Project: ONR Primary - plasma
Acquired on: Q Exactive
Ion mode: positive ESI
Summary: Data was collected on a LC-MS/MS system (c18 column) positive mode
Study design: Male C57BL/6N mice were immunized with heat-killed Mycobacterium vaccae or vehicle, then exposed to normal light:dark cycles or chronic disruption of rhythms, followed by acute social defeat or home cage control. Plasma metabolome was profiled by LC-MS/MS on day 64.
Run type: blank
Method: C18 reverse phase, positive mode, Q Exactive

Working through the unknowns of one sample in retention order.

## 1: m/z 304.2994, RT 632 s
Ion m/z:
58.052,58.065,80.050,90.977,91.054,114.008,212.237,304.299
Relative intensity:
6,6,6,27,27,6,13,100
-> [M]+ of C21H38N; probably Benzododecinium, CCCCCCCCCCCC[N+](C)(C)Cc1ccccc1 or a near isomer. Class: Benzene and substituted derivatives.
Peak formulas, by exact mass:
  304.299: C21H38N+ precursor
  212.237: C14H30N+ (C7H8 lost)
  91.054: C7H7+
  80.050: C5H6N+
  58.065: C3H8N+
Chance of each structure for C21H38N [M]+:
  Benzododecinium, CCCCCCCCCCCC[N+](C)(C)Cc1ccccc1, p=44%
  none of these, p=56%

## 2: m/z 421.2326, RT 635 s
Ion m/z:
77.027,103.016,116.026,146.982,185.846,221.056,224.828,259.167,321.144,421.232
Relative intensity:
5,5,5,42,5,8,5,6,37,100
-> [M+Na]+ of C18H39O7P, probably Tri(butoxyethyl)phosphate, CCCCOCCOP(=O)(OCCOCCCC)OCCOCCCC. Class: Organic phosphoric acids and derivatives.
Peak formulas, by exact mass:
  421.232: C18H39NaO7P+ precursor
  321.144: C12H27NaO6P+
  221.056: C6H15NaO5P+
  146.982: C2H5NaO4P+
Chance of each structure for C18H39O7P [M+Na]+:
  Tri(butoxyethyl)phosphate, CCCCOCCOP(=O)(OCCOCCCC)OCCOCCCC, p=87%
  tris[2-(2-methylpropoxy)ethyl] phosphate, CC(C)COCCOP(=O)(OCCOCC(C)C)OCCOCC(C)C, p=4%
  none of these, p=9%

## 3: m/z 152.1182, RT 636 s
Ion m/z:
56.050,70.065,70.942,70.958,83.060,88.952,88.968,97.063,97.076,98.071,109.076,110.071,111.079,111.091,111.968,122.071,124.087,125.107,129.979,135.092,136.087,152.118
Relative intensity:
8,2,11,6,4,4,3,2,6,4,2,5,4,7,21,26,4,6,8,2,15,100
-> Ion formula probably C8H14N3+. The call may need more than this one scan.
Peak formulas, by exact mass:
  152.118: C8H14N3+ precursor
  136.087: C7H10N3+ (CH4 lost)
  135.092: C8H11N2+ (NH3 lost)
  125.107: C7H13N2+ (HCN lost)
  124.087: C6H10N3+ (C2H4 lost)
  122.071: C6H8N3+ (C2H6 lost)
  111.091: C6H11N2+ (C2H3N lost)
  110.071: C5H8N3+ (C3H6 lost)
  109.076: C6H9N2+ (C2H5N lost)
  98.071: C4H8N3+ (C4H6 lost)
  97.076: C5H9N2+ (C3H5N lost)
  83.060: C4H7N2+ (C4H7N lost)
  70.065: C4H8N+ (C4H6N2 lost)
  56.050: C3H6N+ (C5H8N2 lost)

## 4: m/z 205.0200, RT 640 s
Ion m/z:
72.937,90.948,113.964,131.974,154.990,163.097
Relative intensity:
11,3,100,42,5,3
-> Likely inorganic or metal-containing ion.

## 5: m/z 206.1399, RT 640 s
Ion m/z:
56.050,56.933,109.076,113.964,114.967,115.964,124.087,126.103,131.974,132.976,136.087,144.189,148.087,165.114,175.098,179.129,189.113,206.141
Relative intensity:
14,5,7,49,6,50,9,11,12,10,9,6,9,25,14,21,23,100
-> Composition C10H16N5+; not identified further. This ion alone may not settle the call.
Peak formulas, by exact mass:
  206.141: C10H16N5+ precursor
  189.113: C10H13N4+ (NH3 lost)
  179.129: C9H15N4+ (HCN lost)
  175.098: C9H11N4+ (CH5N lost)
  165.114: C8H13N4+ (C2H3N lost)
  148.087: C8H10N3+ (C2H6N2 lost)
  136.087: C7H10N3+ (C3H6N2 lost)
  126.103: C6H12N3+ (C4H4N2 lost)
  124.087: C6H10N3+ (C4H6N2 lost)
  109.076: C6H9N2+ (C4H7N3 lost)
  56.050: C3H6N+

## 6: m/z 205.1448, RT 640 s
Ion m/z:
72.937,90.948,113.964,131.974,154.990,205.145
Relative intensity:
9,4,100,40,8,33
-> Likely inorganic or metal-containing ion.

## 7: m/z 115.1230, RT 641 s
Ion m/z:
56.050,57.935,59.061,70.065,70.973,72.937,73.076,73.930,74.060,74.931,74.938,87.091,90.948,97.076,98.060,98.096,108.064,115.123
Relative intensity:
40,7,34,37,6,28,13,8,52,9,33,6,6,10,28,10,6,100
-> Composition C6H15N2+; not identified further.

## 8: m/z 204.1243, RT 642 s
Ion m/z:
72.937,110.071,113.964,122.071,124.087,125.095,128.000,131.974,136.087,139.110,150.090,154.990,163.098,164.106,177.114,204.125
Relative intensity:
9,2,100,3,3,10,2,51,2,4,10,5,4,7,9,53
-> Ion formula probably C10H14N5+. The call may need more than this one scan. Much of the strong signal is not assigned to this ion.

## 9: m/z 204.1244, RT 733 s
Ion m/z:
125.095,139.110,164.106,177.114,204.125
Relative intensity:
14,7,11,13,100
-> Ion formula probably C10H14N5+.
Peak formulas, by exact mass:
  204.125: C10H14N5+ precursor
  164.106: C8H12N4+•

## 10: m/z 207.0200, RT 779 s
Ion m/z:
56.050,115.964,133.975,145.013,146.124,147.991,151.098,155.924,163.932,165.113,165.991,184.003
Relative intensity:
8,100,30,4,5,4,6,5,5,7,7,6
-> No confident formula. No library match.

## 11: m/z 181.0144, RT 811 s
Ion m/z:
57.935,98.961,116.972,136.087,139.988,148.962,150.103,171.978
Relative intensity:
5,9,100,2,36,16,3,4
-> Likely inorganic or metal-containing ion.

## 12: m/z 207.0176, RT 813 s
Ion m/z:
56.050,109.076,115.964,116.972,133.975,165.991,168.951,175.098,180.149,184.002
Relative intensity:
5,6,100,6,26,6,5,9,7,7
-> Likely inorganic or metal-containing ion.

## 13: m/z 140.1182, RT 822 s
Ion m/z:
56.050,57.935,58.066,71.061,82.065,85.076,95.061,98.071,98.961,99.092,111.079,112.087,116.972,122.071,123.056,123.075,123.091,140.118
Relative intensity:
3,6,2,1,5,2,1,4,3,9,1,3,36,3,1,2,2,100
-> Ion formula probably C7H14N3+.

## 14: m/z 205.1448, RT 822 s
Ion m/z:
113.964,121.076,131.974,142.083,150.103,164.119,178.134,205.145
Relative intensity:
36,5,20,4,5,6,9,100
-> Likely inorganic or metal-containing ion.

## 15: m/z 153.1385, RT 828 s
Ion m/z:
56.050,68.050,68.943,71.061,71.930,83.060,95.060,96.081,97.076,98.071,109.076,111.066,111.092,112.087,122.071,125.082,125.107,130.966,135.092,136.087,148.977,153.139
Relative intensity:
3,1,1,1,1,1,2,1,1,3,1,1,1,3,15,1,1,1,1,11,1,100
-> Ion formula probably C9H17N2+. The call may need more than this one scan.
